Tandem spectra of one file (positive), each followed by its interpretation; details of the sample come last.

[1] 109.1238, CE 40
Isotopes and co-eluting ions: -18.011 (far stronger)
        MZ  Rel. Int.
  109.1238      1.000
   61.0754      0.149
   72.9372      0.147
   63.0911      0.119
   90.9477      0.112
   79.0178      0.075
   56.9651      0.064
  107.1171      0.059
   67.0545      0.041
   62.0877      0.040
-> Not annotated. Retention 171 s.

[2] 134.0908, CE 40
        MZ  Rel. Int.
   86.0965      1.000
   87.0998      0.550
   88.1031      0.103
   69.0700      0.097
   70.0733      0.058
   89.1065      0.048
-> Unassigned. The spectrum may be mixed. Retention 172 s.

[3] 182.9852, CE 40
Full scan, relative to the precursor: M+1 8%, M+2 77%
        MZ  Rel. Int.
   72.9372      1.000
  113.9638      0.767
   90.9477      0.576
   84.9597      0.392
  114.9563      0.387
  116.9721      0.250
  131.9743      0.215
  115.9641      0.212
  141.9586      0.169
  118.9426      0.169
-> Reads as inorganic or metal-containing ion. Estimated probability 0.65. Retention 172 s.

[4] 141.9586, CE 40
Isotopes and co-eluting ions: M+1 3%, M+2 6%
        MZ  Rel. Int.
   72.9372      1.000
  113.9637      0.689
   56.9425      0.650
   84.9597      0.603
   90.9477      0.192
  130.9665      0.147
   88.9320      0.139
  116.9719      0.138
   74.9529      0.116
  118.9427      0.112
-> Reads as inorganic or metal-containing ion. Estimated probability 0.80. Retention 174 s.

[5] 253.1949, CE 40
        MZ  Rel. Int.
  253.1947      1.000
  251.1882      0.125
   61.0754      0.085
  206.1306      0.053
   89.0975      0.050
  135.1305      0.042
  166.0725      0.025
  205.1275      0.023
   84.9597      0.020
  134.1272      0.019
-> No confident match or formula. Retention 174 s.

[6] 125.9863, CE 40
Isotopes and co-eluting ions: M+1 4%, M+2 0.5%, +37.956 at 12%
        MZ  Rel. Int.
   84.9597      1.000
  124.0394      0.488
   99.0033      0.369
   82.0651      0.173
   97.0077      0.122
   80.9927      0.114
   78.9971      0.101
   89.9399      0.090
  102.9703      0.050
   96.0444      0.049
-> Unassigned. Retention 174 s.

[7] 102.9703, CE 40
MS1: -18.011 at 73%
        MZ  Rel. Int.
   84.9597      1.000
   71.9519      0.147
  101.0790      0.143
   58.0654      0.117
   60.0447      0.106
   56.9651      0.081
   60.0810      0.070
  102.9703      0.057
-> Reads as inorganic or metal-containing ion. Estimated probability 0.80. Retention 175 s.

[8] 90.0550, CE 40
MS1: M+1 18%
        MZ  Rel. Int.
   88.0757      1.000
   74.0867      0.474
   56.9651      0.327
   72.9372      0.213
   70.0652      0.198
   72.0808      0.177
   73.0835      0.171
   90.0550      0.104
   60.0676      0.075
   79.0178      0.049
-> No confident match or formula. Retention 175 s.

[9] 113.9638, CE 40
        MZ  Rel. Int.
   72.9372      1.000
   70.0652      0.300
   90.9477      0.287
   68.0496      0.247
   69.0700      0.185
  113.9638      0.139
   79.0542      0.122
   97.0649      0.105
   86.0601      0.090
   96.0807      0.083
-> Likely iron adduct ion: FeC2H4NO+. Estimated probability 0.97. The spectrum may be mixed. Retention 175 s.

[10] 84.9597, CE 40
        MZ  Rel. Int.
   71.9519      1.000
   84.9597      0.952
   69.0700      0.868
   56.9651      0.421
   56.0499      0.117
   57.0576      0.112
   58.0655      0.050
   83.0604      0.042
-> Precursor loses CO to 56.9651. The spectrum may be mixed. Retention 176 s.

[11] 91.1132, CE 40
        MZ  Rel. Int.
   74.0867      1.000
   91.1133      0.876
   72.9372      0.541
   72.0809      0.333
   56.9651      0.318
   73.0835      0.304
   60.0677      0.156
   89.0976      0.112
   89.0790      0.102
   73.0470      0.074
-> Precursor loses NH3 to 74.0867. The spectrum may be mixed. Retention 176 s.

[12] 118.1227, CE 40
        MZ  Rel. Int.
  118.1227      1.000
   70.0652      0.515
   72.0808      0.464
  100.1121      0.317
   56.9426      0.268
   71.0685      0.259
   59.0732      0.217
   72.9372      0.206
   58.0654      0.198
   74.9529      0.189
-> Precursor loses H2O to 100.1121, C2H6O to 72.0808. [M+H]+ of C6H15NO; probably N,N-Diethylethanolamine, CCN(CC)CCO or a near isomer. The spectrum may be mixed. Retention 177 s.

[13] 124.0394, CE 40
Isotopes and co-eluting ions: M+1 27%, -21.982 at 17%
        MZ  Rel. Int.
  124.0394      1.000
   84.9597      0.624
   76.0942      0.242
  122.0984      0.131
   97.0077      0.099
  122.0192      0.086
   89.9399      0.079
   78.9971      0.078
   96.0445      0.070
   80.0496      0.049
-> Precursor loses CO to 96.0445. Fragments with one fitting formula: 96.0445 C5H6NO+, 80.0496 C5H6N+. Retention 177 s.

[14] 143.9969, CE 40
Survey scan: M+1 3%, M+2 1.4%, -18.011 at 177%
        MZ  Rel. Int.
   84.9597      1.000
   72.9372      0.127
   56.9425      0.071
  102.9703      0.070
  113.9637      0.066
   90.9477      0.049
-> Reads as inorganic or metal-containing ion. Estimated probability 0.80. Retention 177 s.

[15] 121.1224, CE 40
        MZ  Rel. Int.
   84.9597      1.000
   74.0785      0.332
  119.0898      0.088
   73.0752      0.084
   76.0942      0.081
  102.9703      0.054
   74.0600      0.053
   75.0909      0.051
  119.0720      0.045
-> Ion formula probably C6H17O2+. This ion alone may not settle the call. Some main peaks are unassigned, so the spectrum may be mixed. The spectrum may be mixed. Retention 177 s.

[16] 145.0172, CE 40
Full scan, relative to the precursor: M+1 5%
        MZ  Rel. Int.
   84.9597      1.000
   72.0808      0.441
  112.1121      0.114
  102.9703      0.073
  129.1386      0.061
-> No confident match or formula. Retention 178 s.

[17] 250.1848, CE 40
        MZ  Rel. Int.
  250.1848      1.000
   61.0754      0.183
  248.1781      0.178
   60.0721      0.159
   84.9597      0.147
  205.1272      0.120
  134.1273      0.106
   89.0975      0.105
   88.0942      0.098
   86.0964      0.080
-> Precursor loses C2H7N to 205.1272. Fragments with one fitting formula: 86.0964 C5H12N+. Commonly read as 86.0964 (leucine or isoleucine immonium), though other structures fit. Retention 178 s.

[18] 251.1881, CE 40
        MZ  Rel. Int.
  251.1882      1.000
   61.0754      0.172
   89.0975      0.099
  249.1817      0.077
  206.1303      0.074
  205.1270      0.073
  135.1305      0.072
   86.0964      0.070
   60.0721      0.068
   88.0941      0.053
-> Precursor loses C2H7N to 206.1303. Fragments with one fitting formula: 86.0964 C5H12N+. Commonly read as 86.0964 (leucine or isoleucine immonium), though other structures fit. Retention 178 s.

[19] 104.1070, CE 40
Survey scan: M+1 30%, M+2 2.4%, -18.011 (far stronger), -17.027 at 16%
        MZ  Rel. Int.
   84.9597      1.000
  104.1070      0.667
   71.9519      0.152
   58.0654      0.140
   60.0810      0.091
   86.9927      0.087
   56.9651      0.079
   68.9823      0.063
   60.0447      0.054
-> Precursor loses C2H6O to 58.0654. Fragments with one fitting formula: 60.0810 C3H10N+, 60.0447 C2H6NO+, 58.0654 C3H8N+. Retention 179 s.

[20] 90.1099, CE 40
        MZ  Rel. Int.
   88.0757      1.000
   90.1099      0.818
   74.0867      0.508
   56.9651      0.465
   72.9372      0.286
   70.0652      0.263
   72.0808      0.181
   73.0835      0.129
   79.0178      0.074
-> No annotation. The spectrum may be mixed. Retention 179 s.

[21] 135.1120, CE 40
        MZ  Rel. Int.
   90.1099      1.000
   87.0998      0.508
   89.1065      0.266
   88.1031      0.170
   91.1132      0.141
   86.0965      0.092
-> Fragments with one fitting formula: 86.0965 C5H12N+. The spectrum may be mixed. Retention 179 s.

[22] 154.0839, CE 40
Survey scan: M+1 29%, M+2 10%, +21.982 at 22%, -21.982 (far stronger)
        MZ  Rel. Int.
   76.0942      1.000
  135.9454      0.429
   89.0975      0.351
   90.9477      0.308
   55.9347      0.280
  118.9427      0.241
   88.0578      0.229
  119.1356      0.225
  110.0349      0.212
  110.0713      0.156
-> Fragments with one fitting formula: 110.0713 C5H8N3+, 110.0349 C4H4N3O+. Commonly read as 110.0713 (histidine immonium), though other structures fit. Retention 179 s.

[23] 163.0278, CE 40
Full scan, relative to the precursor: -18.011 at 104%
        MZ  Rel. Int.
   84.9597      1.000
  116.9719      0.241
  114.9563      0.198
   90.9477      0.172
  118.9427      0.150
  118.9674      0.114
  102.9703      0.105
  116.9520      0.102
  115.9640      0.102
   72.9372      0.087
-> Reads as inorganic or metal-containing ion. Estimated probability 0.80. Retention 179 s.

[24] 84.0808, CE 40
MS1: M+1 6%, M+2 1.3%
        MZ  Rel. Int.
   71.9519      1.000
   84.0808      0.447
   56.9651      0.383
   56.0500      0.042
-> Ion formula probably C5H10N+. May be an in-source fragment. Some main peaks are unassigned, so the spectrum may be mixed. Retention 180 s.

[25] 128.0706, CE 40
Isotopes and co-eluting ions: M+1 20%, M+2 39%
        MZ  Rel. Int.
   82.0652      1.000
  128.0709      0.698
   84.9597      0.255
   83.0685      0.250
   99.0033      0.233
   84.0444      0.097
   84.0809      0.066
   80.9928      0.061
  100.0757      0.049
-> Precursor loses CH2O2 to 82.0652. Fragments with one fitting formula: 84.0809 C5H10N+, 84.0444 C4H6NO+, 82.0652 C5H8N+. Retention 180 s.

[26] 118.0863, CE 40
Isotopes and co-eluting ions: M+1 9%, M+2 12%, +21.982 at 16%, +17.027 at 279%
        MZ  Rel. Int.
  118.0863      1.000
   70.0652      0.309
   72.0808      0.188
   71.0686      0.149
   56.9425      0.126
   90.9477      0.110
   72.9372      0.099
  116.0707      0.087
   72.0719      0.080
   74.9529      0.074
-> Precursor loses CH2O2 to 72.0808. The ion is C5H12NO2+. Retention 181 s.

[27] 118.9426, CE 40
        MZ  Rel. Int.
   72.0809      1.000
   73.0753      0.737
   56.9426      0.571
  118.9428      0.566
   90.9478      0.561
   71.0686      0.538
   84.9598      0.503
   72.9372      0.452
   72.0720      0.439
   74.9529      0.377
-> Precursor loses CO to 90.9478, CO2 to 74.9529, CH2O2 to 72.9372. Retention 181 s.

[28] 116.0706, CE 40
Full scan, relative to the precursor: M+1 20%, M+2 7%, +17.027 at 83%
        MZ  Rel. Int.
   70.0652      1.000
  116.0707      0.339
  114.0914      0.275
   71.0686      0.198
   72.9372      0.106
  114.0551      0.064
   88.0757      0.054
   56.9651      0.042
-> Precursor loses CH2O2 to 70.0652. Fragments with one fitting formula: 114.0551 C5H8NO2+, 88.0757 C4H10NO+, 70.0652 C4H8N+. Commonly read as 70.0652 (proline immonium), though other structures fit. Retention 181 s.

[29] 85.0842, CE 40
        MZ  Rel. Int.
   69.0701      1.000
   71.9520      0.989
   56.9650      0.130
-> Ion formula probably C5H10N+. What was isolated is the M+1 isotope of that ion. The spectrum may be mixed. Retention 181 s.

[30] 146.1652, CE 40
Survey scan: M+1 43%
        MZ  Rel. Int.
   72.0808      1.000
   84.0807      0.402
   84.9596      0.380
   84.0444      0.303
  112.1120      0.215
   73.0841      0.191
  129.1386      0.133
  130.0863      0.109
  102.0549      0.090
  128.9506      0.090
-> Precursor loses NH3 to 129.1386. Fragments with one fitting formula: 129.1386 C7H17N2+, 72.0808 C4H10N+. Retention 182 s.

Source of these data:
Species: Caenorhabditis elegans
Method: positive mode
Extract: Unfractionated
Treatment: heat shock
Dataset: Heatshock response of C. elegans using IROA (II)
